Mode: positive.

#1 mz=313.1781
80.050 / 31 | 87.900 / 26 | 173.885 / 35 | 255.136 / 634 = C15H20NaO2+ | 270.160 / 213 = C16H23NaO2+• | 304.247 / 31 | 313.177 / 999 = C18H26NaO3+ (precursor)
Which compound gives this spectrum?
Best ion formula, uncertain: C18H26NaO3+. This ion alone may not settle the call. Retention time: 3.6 min.

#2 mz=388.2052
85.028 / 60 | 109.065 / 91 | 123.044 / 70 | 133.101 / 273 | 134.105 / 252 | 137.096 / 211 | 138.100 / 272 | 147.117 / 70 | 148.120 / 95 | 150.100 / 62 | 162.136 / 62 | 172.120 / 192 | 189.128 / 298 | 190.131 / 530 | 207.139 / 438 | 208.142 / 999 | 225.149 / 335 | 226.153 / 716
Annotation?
The ion is C19H31O8+. The selected precursor is its M+1 isotope peak. Retention time: 2.3 min.

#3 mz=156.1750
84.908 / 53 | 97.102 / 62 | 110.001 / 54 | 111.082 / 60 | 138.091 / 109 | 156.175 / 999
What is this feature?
The ion is C10H22N+. Retention time: 1.2 min.

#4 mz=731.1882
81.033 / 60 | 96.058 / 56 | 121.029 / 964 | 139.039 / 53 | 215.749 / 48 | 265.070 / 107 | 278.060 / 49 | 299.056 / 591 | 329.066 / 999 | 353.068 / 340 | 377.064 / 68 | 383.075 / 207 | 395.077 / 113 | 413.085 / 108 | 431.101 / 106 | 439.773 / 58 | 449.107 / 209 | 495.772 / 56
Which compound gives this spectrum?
Formula candidates: C40H31N2O12+, score 0.24. Small ions: 139.039 C7H7O3+, 81.033 C5H5O+. Retention time: 2.3 min.

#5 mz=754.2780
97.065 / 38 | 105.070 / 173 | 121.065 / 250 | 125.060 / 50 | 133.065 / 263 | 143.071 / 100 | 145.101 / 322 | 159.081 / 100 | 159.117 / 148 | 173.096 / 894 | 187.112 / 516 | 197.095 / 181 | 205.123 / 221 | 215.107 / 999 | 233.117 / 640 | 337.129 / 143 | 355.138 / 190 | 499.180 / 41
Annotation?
Formula candidates: C31H48NO20+, score 0.86. Top candidate: [M+NH4]+ of C31H44O20. Assuming C31H48NO20+: peaks explained: 499.180 C23H31O12+, 355.138 C17H23O8+, 337.129 C17H21O7+, 233.117 C14H17O3+, 215.107 C14H15O2+, 205.123 C13H17O2+, 187.112 C13H15O+, 173.096 C12H13O+, 159.117 C12H15+, 159.081 C11H11O+, 145.101 C11H13+, 143.071 C7H11O3+, 133.065 C9H9O+, 125.060 C7H9O2+, 121.065 C8H9O+, 105.070 C8H9+. Retention time: 3.1 min.

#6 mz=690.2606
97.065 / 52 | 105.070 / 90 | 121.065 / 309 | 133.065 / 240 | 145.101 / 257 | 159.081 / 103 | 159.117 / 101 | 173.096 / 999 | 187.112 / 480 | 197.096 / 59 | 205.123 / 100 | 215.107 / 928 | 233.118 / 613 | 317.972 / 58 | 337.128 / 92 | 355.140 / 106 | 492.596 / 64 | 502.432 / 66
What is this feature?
Formula candidates: C30H44NO17+, score 0.85. Top candidate: [M+NH4]+ of C30H40O17. Assuming C30H44NO17+: peaks explained: 355.140 C17H23O8+, 337.128 C17H21O7+, 233.118 C14H17O3+, 215.107 C14H15O2+, 205.123 C13H17O2+, 197.096 C14H13O+, 187.112 C13H15O+, 173.096 C12H13O+, 159.117 C12H15+, 159.081 C11H11O+, 145.101 C11H13+, 133.065 C9H9O+, 121.065 C8H9O+, 105.070 C8H9+, 97.065 C6H9O+. Retention time: 2.9 min.

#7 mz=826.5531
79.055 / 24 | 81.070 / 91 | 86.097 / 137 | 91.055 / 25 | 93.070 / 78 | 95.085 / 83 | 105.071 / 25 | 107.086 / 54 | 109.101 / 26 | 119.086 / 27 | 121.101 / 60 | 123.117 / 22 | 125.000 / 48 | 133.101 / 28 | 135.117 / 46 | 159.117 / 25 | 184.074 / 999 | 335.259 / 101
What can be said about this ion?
Small ions: 121.101 C9H13+, 107.086 C8H11+, 95.085 C7H11+, 93.070 C7H9+, 86.097 C5H12N+, 81.070 C6H9+. Retention time: 5.8 min.

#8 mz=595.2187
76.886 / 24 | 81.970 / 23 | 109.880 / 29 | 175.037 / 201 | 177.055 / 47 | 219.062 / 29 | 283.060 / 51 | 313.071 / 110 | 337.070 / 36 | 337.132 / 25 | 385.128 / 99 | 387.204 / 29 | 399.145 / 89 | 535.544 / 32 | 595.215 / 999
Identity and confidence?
Formula candidates: C30H37ClN2NaO7+, score 0.08. Retention time: 2.6 min.

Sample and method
Source: Cucumis melo (melon)
Acquired on: Q Exactive
Treatment: co-inoculation Pseudomonas chlororaphis 1606 + Bacillus subtilis triple mutant
Time: 5 days
Material: leaves
Title: bacterized leaves
Keywords: Leaves changes after bacterization
